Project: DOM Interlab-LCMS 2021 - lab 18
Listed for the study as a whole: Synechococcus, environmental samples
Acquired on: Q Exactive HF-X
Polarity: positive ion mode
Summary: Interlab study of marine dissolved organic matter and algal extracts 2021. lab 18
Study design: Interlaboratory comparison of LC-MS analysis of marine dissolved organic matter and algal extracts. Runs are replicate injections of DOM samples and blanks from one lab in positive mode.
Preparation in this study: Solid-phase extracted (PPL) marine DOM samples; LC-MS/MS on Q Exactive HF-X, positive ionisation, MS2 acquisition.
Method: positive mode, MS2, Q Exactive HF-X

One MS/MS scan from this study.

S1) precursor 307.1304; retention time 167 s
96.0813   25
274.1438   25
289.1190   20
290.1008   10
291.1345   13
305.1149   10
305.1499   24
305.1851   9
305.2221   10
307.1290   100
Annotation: Best ion formula, uncertain: C15H19N2O5+. This scan alone may not settle the call. Estimated probability 0.78.
Peaks: 307.1290 = C15H19N2O5+ precursor; 289.1190 = C15H17N2O4+ (loss of H2O); 96.0813 = C6H10N+
